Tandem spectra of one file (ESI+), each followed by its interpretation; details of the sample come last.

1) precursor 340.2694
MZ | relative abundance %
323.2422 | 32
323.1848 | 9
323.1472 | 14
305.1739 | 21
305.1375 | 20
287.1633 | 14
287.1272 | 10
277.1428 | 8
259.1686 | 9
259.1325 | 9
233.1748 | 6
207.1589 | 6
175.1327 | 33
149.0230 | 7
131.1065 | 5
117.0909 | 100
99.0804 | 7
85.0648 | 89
Mass differences fit NH3 to 323.2422. Fragments with one fitting formula: 131.1065 C7H15O2+, 117.0909 C6H13O2+, 99.0804 C6H11O+, 85.0648 C5H9O+. It comes off at 6.5 min.

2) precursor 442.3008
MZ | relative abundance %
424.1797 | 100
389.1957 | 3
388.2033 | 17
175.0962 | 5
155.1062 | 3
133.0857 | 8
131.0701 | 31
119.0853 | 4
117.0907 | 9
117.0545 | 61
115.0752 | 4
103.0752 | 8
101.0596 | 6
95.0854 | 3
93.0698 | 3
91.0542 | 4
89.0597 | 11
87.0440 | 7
Ion formula C20H44NO9+; adduct and structure open. This scan alone may not settle the call. Some main peaks are unassigned, so the spectrum may be mixed. It comes off at 6.5 min.

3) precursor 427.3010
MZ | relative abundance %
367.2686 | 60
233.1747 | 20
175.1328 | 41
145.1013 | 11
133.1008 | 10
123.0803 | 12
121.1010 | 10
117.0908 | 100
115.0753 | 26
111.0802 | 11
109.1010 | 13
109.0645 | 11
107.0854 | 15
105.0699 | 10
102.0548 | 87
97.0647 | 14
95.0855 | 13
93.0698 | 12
Fragments with one fitting formula: 123.0803 C8H11O+, 117.0908 C6H13O2+, 115.0753 C6H11O2+, 111.0802 C7H11O+, 109.1010 C8H13+, 109.0645 C7H9O+, 107.0854 C8H11+, 105.0699 C8H9+, 102.0548 C4H8NO2+, 97.0647 C6H9O+, 95.0855 C7H11+, 93.0698 C7H9+. Tentative formulas, best first: C19H43N2O8+ (score 0.08, explains 100%). It comes off at 6.5 min.

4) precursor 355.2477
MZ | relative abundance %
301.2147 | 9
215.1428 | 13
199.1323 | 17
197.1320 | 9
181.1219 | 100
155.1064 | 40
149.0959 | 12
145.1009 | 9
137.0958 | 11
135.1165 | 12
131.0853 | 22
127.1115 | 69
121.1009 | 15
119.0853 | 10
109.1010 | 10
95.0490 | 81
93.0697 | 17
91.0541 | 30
Best ion formula, uncertain: C20H35O5+. Estimated probability 0.59. It comes off at 6.6 min.
Annotated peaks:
  91.0541 C7H7+
  93.0697 C7H9+
  95.0490 C6H7O+
  109.1010 C8H13+
  119.0853 C9H11+
  127.1115 C8H15O+
  131.0853 C10H11+
  135.1165 C10H15+
  137.0958 C9H13O+
  149.0959 C10H13O+
  155.1064 C9H15O2+
  181.1219 C11H17O2+
  199.1323 C11H19O3+
  301.2147 C20H29O2+ loss of 3 H2O

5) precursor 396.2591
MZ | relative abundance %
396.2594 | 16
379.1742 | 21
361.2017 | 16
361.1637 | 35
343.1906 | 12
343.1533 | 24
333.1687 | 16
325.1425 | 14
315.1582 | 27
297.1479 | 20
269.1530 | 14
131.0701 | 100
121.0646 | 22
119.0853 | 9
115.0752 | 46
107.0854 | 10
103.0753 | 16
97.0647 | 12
Fragments with one fitting formula: 131.0701 C6H11O3+, 121.0646 C8H9O+, 119.0853 C9H11+, 115.0752 C6H11O2+, 107.0854 C8H11+, 103.0753 C5H11O2+, 97.0647 C6H9O+. It comes off at 6.7 min.

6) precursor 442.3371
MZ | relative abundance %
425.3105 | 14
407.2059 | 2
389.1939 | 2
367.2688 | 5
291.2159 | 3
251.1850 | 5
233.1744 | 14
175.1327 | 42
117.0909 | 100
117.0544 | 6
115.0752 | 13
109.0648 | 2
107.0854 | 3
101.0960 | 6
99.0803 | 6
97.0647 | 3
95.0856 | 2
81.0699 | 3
[M+NH4]+ of C21H44O8, probably PPG (7), CC(O)COC(C)COC(C)COC(C)COC(C)COC(C)COC(C)CO. Estimated probability 0.74. It comes off at 6.8 min.
Annotated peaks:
  99.0803 C6H11O+
  101.0960 C6H13O+
  115.0752 C6H11O2+
  117.0544 C5H9O3+
  117.0909 C6H13O2+
  175.1327 C9H19O3+
  233.1744 C12H25O4+
  251.1850 C12H27O5+
  367.2688 C18H39O7+ loss of C3H9NO
  425.3105 C21H45O8+ loss of NH3
Ranked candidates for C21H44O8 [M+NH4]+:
  PPG (7), CC(O)COC(C)COC(C)COC(C)COC(C)COC(C)COC(C)CO 0.74
  CC(O)COCC(C)OCC(C)OCC(C)OCC(C)OCC(C)OCC(C)O 0.04
  none of these 0.22

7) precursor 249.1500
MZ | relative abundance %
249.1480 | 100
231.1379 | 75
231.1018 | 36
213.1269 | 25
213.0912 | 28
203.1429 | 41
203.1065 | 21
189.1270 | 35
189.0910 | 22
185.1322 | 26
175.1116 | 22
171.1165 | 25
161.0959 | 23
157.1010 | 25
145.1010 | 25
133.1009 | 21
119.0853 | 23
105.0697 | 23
Fragments with one fitting formula: 171.1165 C13H15+, 157.1010 C12H13+, 119.0853 C9H11+, 105.0697 C8H9+. It comes off at 6.8 min.

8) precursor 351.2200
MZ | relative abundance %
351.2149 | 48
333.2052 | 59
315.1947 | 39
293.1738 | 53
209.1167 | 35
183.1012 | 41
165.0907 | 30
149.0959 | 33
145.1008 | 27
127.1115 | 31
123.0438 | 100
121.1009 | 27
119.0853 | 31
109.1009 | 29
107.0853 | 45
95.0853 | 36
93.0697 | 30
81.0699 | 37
Fragments with one fitting formula: 149.0959 C10H13O+, 127.1115 C8H15O+, 123.0438 C7H7O2+, 119.0853 C9H11+, 109.1009 C8H13+, 107.0853 C8H11+, 95.0853 C7H11+, 93.0697 C7H9+, 81.0699 C6H9+. It comes off at 6.9 min.

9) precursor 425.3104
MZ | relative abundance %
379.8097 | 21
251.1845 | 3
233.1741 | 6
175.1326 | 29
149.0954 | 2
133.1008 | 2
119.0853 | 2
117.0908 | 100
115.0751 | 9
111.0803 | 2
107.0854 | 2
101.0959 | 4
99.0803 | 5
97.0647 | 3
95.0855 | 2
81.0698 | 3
[M+H]+ of C21H44O8; best candidate, uncertain: PPG (7), CC(O)COC(C)COC(C)COC(C)COC(C)COC(C)COC(C)CO. Class: Organooxygen compounds. Estimated probability 0.66. It comes off at 7.0 min.
Annotated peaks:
  99.0803 C6H11O+
  115.0751 C6H11O2+
  117.0908 C6H13O2+
  175.1326 C9H19O3+
  233.1741 C12H25O4+
Ranked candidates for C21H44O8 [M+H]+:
  PPG (7), CC(O)COC(C)COC(C)COC(C)COC(C)COC(C)COC(C)CO 0.66
  CC(O)COCC(C)OCC(C)OCC(C)OCC(C)OCC(C)OCC(C)O 0.07
  OCCCOCCCOCCCOCCCOCCCOCCCOCCCO 0.06
  none of these 0.21

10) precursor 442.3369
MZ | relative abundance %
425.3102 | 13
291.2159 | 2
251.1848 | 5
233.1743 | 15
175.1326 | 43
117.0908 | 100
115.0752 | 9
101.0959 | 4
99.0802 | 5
[M+NH4]+ of C21H44O8, probably PPG (7), CC(O)COC(C)COC(C)COC(C)COC(C)COC(C)COC(C)CO. Class: Organooxygen compounds. Estimated probability 0.76. It comes off at 7.0 min.
Annotated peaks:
  99.0802 C6H11O+
  115.0752 C6H11O2+
  117.0908 C6H13O2+
  175.1326 C9H19O3+
  233.1743 C12H25O4+
  251.1848 C12H27O5+
  425.3102 C21H45O8+ loss of NH3
Ranked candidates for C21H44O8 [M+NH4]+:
  PPG (7), CC(O)COC(C)COC(C)COC(C)COC(C)COC(C)COC(C)CO 0.76
  CC(O)COCC(C)OCC(C)OCC(C)OCC(C)OCC(C)OCC(C)O 0.04
  none of these 0.20

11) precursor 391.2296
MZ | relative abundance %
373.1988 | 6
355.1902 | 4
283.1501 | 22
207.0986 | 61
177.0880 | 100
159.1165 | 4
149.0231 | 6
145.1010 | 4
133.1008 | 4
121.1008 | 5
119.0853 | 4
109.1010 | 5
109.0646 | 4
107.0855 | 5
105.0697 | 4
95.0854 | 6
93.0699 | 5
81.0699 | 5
[M+H]+ of C15H30N6O6, probably Hexa(methoxymethyl)melamine, COCN(COC)c1nc(N(COC)COC)nc(N(COC)COC)n1. Class: Organonitrogen compounds. Estimated probability 0.88. It comes off at 7.0 min.
Annotated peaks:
  81.0699 C6H9+
  93.0699 C7H9+
  95.0854 C7H11+
  107.0855 C8H11+
  109.0646 C7H9O+
  109.1010 C8H13+
  119.0853 C9H11+
  149.0231 C8H5O3+
  177.0880 C7H9N6+
  207.0986 C8H11N6O+
Ranked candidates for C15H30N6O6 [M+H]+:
  Hexa(methoxymethyl)melamine, COCN(COC)c1nc(N(COC)COC)nc(N(COC)COC)n1 0.88
  none of these 0.12

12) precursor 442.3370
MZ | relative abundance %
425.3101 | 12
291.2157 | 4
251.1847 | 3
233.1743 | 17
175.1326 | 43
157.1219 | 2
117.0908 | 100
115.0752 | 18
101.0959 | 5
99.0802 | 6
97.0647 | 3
[M+NH4]+ of C21H44O8, probably PPG (7), CC(O)COC(C)COC(C)COC(C)COC(C)COC(C)COC(C)CO. Class: Organooxygen compounds. Estimated probability 0.76. It comes off at 7.1 min.
Annotated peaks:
  99.0802 C6H11O+
  101.0959 C6H13O+
  115.0752 C6H11O2+
  117.0908 C6H13O2+
  175.1326 C9H19O3+
  233.1743 C12H25O4+
  425.3101 C21H45O8+ loss of NH3
Ranked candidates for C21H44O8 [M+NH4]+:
  PPG (7), CC(O)COC(C)COC(C)COC(C)COC(C)COC(C)COC(C)CO 0.76
  CC(O)COCC(C)OCC(C)OCC(C)OCC(C)OCC(C)OCC(C)O 0.04
  none of these 0.20

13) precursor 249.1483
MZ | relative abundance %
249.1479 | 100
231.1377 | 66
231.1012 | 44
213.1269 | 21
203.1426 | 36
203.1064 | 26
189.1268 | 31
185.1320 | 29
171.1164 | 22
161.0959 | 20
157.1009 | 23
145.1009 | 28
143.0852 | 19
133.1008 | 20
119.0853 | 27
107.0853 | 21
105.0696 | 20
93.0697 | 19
Ion C15H21O3+, likely [M+H]+ of C15H20O3; structure open. Class: Prenol lipids. Estimated probability 0.82. It comes off at 7.1 min.
Annotated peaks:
  93.0697 C7H9+
  105.0696 C8H9+
  107.0853 C8H11+
  119.0853 C9H11+
  143.0852 C11H11+
  157.1009 C12H13+ loss of C3H8O3
  161.0959 C11H13O+ loss of C4H8O2
  171.1164 C13H15+ loss of C2H6O3
  185.1320 C14H17+ loss of CH2O2 + H2O
  189.1268 C13H17O+ loss of C2H4O2
  203.1064 C13H15O2+ loss of C2H6O
  203.1426 C14H19O+ loss of CH2O2
  213.1269 C15H17O+ loss of 2 H2O
  231.1377 C15H19O2+ loss of H2O
  249.1479 precursor

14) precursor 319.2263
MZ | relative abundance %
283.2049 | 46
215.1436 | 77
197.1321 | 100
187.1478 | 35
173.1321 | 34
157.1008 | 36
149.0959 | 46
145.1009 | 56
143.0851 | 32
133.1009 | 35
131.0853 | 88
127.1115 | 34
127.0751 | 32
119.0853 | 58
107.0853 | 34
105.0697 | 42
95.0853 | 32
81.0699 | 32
Ion formula C20H31O3+; adduct and structure open. Estimated probability 1.00. It comes off at 7.4 min.
Annotated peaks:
  81.0699 C6H9+
  95.0853 C7H11+
  105.0697 C8H9+
  107.0853 C8H11+
  119.0853 C9H11+
  127.0751 C7H11O2+
  127.1115 C8H15O+
  131.0853 C10H11+
  143.0851 C11H11+
  149.0959 C10H13O+
  157.1008 C12H13+
  173.1321 C13H17+
  187.1478 C14H19+
  215.1436 C15H19O+
  283.2049 C20H27O+ loss of 2 H2O

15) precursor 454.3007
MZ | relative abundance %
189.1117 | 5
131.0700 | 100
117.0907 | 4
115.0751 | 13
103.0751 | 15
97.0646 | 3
Best ion formula, uncertain: C21H44NO9+. Estimated probability 0.66. It comes off at 7.4 min.
Annotated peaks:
  103.0751 C5H11O2+
  115.0751 C6H11O2+
  131.0700 C6H11O3+
  189.1117 C9H17O4+

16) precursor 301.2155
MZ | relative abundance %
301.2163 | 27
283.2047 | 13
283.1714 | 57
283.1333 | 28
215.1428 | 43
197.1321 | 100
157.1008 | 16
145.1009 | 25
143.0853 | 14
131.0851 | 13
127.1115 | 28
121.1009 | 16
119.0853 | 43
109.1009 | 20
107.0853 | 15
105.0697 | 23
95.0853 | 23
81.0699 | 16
Best ion formula, uncertain: C20H29O2+. Estimated probability 0.82. It comes off at 7.4 min.
Annotated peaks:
  81.0699 C6H9+
  95.0853 C7H11+
  105.0697 C8H9+
  107.0853 C8H11+
  109.1009 C8H13+
  119.0853 C9H11+
  127.1115 C8H15O+
  131.0851 C10H11+
  143.0853 C11H11+
  157.1008 C12H13+
  197.1321 C15H17+
  215.1428 C15H19O+ loss of C5H10O
  283.2047 C20H27O+ loss of H2O
  301.2163 precursor

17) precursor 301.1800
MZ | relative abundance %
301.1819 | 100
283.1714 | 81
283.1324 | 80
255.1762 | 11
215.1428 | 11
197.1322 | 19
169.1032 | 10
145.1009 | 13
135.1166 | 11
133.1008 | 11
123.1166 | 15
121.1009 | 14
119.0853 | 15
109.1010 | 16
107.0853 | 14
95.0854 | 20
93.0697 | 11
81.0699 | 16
Fragments with one fitting formula: 135.1166 C10H15+, 123.1166 C9H15+, 119.0853 C9H11+, 109.1010 C8H13+, 107.0853 C8H11+, 95.0854 C7H11+, 93.0697 C7H9+, 81.0699 C6H9+. It comes off at 7.4 min.

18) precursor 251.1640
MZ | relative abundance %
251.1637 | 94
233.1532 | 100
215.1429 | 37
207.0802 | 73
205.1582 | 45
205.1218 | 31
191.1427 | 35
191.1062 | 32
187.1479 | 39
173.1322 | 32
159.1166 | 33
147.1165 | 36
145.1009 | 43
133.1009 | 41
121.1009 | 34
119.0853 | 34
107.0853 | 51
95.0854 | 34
Ion C15H23O3+, likely [M+H]+ of C15H22O3; structure open. Estimated probability 0.84. It comes off at 7.4 min.
Annotated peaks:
  95.0854 C7H11+
  107.0853 C8H11+
  119.0853 C9H11+
  173.1322 C13H17+ loss of C2H6O3
  187.1479 C14H19+ loss of CH2O2 + H2O
  191.1062 C12H15O2+ loss of C3H8O
  191.1427 C13H19O+ loss of C2H4O2
  205.1218 C13H17O2+ loss of C2H6O
  205.1582 C14H21O+ loss of CH2O2
  215.1429 C15H19O+ loss of 2 H2O
  233.1532 C15H21O2+ loss of H2O
  251.1637 precursor

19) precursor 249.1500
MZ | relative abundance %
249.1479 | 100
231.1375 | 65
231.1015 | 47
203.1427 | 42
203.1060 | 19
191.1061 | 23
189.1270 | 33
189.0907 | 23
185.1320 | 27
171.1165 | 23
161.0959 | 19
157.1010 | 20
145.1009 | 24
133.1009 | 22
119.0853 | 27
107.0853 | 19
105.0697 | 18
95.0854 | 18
Fragments with one fitting formula: 171.1165 C13H15+, 157.1010 C12H13+, 119.0853 C9H11+, 107.0853 C8H11+, 105.0697 C8H9+, 95.0854 C7H11+. It comes off at 7.5 min.

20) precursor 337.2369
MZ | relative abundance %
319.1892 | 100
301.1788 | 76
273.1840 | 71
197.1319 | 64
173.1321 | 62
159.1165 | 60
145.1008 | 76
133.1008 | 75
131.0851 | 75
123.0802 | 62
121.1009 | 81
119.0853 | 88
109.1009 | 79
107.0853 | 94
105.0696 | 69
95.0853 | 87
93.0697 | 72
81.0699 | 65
Ion C20H33O4+, likely [M+H]+ of C20H32O4; structure open. Estimated probability 0.96. It comes off at 7.5 min.
Annotated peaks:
  81.0699 C6H9+
  93.0697 C7H9+
  95.0853 C7H11+
  105.0696 C8H9+
  107.0853 C8H11+
  109.1009 C8H13+
  119.0853 C9H11+
  123.0802 C8H11O+
  131.0851 C10H11+
  173.1321 C13H17+
  273.1840 C18H25O2+ loss of C2H8O2

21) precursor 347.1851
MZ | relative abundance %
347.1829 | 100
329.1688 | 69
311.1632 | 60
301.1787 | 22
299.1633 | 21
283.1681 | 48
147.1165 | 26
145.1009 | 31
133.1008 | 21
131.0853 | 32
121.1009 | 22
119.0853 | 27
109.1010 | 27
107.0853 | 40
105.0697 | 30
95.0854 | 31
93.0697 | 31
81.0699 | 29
Ion formula C20H27O5+; adduct and structure open. Estimated probability 0.99. It comes off at 7.5 min.
Annotated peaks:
  81.0699 C6H9+
  93.0697 C7H9+
  95.0854 C7H11+
  105.0697 C8H9+
  107.0853 C8H11+
  109.1010 C8H13+
  119.0853 C9H11+
  131.0853 C10H11+
  283.1681 C19H23O2+ loss of CH2O2 + H2O
  299.1633 C19H23O3+ loss of CH4O2
  301.1787 C19H25O3+ loss of CH2O2
  311.1632 C20H23O3+ loss of 2 H2O
  347.1829 precursor

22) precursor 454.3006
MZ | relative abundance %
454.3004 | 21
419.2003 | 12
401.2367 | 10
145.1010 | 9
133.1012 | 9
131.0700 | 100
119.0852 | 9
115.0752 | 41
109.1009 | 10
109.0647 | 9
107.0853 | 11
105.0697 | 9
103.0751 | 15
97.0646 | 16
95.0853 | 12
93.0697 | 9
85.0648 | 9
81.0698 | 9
Tentative formulas, best first: C21H44NO9+ (score 0.63, explains 87%). If right, neutral C21H40O9, [M+NH4]+. Under C21H44NO9+: fragment formulas: 131.0700 C6H11O3+, 119.0852 C9H11+, 115.0752 C6H11O2+, 109.1009 C8H13+, 109.0647 C7H9O+, 107.0853 C8H11+, 105.0697 C8H9+, 103.0751 C5H11O2+, 97.0646 C6H9O+, 95.0853 C7H11+, 93.0697 C7H9+, 85.0648 C5H9O+, 81.0698 C6H9+. It comes off at 7.5 min.

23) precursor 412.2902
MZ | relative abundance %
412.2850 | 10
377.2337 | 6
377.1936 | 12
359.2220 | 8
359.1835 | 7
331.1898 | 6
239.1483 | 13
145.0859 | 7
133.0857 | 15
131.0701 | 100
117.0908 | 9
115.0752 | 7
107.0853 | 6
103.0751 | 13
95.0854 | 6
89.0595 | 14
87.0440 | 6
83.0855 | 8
Best ion formula, uncertain: C19H42NO8+. This scan alone may not settle the call. Estimated probability 0.73. It comes off at 7.5 min.
Annotated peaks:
  83.0855 C6H11+
  87.0440 C4H7O2+
  89.0595 C4H9O2+
  95.0854 C7H11+
  103.0751 C5H11O2+
  107.0853 C8H11+
  115.0752 C6H11O2+
  117.0908 C6H13O2+
  131.0701 C6H11O3+
  239.1483 C10H23O6+
  412.2850 precursor

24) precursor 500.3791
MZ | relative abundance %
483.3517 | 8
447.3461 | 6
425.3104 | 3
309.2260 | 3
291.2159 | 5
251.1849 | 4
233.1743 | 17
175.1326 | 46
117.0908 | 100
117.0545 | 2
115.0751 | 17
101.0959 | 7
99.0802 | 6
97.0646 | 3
[M+NH4]+ of C24H50O9, probably PPG (8), CC(O)COC(C)COC(C)COC(C)COC(C)COC(C)COC(C)COC(C)CO. Class: Organooxygen compounds. Estimated probability 0.76. It comes off at 7.6 min.
Annotated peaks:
  99.0802 C6H11O+
  101.0959 C6H13O+
  115.0751 C6H11O2+
  117.0908 C6H13O2+
  175.1326 C9H19O3+
  233.1743 C12H25O4+
  483.3517 C24H51O9+ loss of NH3
Ranked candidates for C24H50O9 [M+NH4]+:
  PPG (8), CC(O)COC(C)COC(C)COC(C)COC(C)COC(C)COC(C)COC(C)CO 0.76
  OCCCOCCCOCCCOCCCOCCCOCCCOCCCOCCCO 0.05
  CC(O)COC(C)COC(C)COC(C)COCC(C)OCC(C)OCC(C)OCC(C)O 0.04
  none of these 0.15

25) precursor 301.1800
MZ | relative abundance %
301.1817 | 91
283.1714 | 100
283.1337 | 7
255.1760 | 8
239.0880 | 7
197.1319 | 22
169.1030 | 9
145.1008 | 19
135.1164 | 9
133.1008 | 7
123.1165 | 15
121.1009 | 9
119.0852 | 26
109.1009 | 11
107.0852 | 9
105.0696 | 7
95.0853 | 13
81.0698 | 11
Fragments with one fitting formula: 135.1164 C10H15+, 123.1165 C9H15+, 119.0852 C9H11+, 109.1009 C8H13+, 107.0852 C8H11+, 105.0696 C8H9+, 95.0853 C7H11+, 81.0698 C6H9+. It comes off at 7.6 min.
